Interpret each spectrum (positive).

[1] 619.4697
moderate, 10–50 %: [553.996 / 535.763 / 326.797 / 212.243 / 192.044 / 123.116 / 121.101 [C9H13+] / 111.003 / 109.101 [C8H13+] / 97.102 [C7H13+] / 83.086 [C6H11+] / 67.055 [C5H7+] / 57.071 [C4H9+]]
major, > 50 %: [95.086 [C7H11+] / 81.070 [C6H9+] / 69.071 [C5H9+]]
ID: Ion formula probably C41H63O4+. tR 1268 s.

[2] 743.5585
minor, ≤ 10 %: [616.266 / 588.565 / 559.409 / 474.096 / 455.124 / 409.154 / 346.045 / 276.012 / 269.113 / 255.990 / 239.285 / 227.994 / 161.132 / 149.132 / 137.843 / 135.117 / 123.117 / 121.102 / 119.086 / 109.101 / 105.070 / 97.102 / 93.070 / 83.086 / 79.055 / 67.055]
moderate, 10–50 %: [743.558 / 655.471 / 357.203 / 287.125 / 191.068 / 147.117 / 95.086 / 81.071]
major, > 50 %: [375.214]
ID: Ion formula probably C47H76NaO5+. tR 1269 s.

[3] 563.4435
minor, ≤ 10 %: [514.872 / 296.237 / 209.117 [C12H17O3+] / 147.117 [C11H15+] / 137.131 / 135.117 [C10H15+] / 121.101 [C9H13+] / 119.031 / 109.101 [C8H13+] / 97.102 [C7H13+] / 95.086 [C7H11+] / 81.070 [C6H9+] / 80.921 / 74.938 / 69.071 [C5H9+] / 61.023 / 57.071 [C4H9+] / 55.055 [C4H7+]]
moderate, 10–50 %: [563.443 [C36H60NaO3+ (precursor)] / 83.086 [C6H11+]]
major, > 50 %: [195.099 [C9H16NaO3+]]
ID: Ion formula probably C36H60NaO3+. tR 1271 s.
Candidates for C36H60O3 [M+Na]+, with the chance of each: CC(C)CCCC(C)C1CCC2C3CC=C4CC(OC(=O)CCCCCCCC=O)CCC4(C)C3CCC12C: 0.34; CC(=O)CCCCCCC(=O)OC1CCC2(C)C(=CCC3C2CCC2(C)C(C(C)CCCC(C)C)CCC32)C1: 0.07; something else: 0.59

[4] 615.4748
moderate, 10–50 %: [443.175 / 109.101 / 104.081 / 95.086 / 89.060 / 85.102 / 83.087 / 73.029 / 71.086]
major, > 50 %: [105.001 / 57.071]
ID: By mass alone: 109.101 C8H13+, 95.086 C7H11+, 89.060 C4H9O2+, 85.102 C6H13+, 73.029 C3H5O2+. No confident formula. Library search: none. tR 1272 s.

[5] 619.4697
moderate, 10–50 %: [576.377 / 367.420 / 147.117 [C11H15+] / 107.086 [C8H11+] / 88.001 / 81.902]
major, > 50 %: [121.101 [C9H13+] / 109.102 [C8H13+] / 97.102 [C7H13+] / 95.086 [C7H11+] / 81.071 [C6H9+] / 69.071 [C5H9+] / 67.055 [C5H7+]]
ID: Ion formula probably C41H63O4+. tR 1272 s.

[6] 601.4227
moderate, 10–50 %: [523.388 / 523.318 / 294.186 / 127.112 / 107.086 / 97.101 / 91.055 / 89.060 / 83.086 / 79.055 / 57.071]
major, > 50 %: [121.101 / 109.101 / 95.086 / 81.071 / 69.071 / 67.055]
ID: By mass alone: 127.112 C8H15O+, 109.101 C8H13+, 107.086 C8H11+, 97.101 C7H13+, 95.086 C7H11+, 91.055 C7H7+, 89.060 C4H9O2+, 83.086 C6H11+, 81.071 C6H9+, 79.055 C6H7+. Possible markers: 91.055 (benzyl or tropylium), 89.060 (polyethylene glycol unit). No confident formula. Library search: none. tR 1276 s.

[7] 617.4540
major, > 50 %: [208.138 / 111.123 / 106.926 / 83.086 [C6H11+] / 69.071 [C5H9+] / 59.048 / 57.071 [C4H9+]]
ID: Likely the lipid PA 31:0 (C34H67O8P, [M+H-H2O]+). This scan alone may not settle the call. tR 1277 s.

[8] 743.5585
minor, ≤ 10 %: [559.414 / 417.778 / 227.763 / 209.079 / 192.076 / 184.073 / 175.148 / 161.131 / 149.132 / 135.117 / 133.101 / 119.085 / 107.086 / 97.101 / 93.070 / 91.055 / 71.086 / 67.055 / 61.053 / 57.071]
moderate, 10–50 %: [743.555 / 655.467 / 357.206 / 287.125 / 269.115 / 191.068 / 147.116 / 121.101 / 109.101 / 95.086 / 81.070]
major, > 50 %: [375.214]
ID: Ion formula probably C47H76NaO5+. tR 1279 s.

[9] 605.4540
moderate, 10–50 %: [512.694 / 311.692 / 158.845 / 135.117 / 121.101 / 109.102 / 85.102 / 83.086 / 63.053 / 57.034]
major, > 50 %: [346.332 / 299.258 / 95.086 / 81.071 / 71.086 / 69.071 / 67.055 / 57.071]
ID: By mass alone: 109.102 C8H13+, 95.086 C7H11+, 85.102 C6H13+, 83.086 C6H11+, 81.071 C6H9+. No confident formula. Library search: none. tR 1281 s.

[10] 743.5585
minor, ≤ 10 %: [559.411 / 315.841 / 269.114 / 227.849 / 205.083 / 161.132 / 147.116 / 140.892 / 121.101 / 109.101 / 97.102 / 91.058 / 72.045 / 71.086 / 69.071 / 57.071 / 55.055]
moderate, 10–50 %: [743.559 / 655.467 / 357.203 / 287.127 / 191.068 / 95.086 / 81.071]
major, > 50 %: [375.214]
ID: Ion formula probably C47H76NaO5+. tR 1283 s.

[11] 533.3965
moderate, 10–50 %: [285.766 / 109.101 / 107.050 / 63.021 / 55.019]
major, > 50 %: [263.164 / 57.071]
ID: By mass alone: 109.101 C8H13+, 107.050 C7H7O+. No confident formula. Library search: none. tR 1285 s.

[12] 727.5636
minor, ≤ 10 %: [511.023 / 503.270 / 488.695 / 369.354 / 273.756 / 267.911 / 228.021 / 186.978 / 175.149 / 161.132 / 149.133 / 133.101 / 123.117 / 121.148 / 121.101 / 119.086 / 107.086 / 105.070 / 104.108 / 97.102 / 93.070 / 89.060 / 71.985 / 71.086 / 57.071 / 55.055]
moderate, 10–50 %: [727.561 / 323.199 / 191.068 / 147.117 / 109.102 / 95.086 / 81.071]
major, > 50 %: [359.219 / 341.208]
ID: Ion formula probably C47H76NaO4+. tR 1287 s.

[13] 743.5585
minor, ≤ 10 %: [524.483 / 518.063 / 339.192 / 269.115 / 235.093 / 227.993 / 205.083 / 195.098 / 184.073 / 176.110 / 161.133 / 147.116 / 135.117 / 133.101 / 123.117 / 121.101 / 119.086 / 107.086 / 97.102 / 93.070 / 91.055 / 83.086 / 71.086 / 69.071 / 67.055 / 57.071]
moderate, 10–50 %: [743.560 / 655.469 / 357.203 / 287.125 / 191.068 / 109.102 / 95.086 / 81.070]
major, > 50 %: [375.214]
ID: Ion formula probably C47H76NaO5+. tR 1288 s.

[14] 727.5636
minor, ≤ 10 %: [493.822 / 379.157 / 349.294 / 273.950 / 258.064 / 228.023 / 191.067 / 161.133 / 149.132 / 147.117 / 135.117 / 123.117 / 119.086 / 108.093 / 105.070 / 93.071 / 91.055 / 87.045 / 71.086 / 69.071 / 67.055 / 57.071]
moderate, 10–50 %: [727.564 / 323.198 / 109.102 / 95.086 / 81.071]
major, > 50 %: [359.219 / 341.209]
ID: Ion formula probably C47H76NaO4+. tR 1292 s.

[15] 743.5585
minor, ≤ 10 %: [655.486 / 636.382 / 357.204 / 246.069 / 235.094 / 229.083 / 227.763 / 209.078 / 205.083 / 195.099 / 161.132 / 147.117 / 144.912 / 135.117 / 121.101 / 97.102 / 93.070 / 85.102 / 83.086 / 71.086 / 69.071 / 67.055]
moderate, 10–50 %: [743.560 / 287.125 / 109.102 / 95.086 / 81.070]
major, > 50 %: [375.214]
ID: Ion formula probably C47H76NaO5+. tR 1293 s.

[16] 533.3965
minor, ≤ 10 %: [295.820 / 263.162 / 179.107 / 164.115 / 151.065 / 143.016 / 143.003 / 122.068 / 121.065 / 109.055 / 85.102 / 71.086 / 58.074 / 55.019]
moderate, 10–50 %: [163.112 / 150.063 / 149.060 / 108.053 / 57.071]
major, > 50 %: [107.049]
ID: By mass alone: 107.049 C7H7O+, 71.086 C5H11+. No confident formula. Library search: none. tR 1295 s.

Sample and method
Organism or sample type: Homo sapiens
Instrument: Q Exactive Plus
Material: blood plasma
Extract: MTBE/methanol
Study: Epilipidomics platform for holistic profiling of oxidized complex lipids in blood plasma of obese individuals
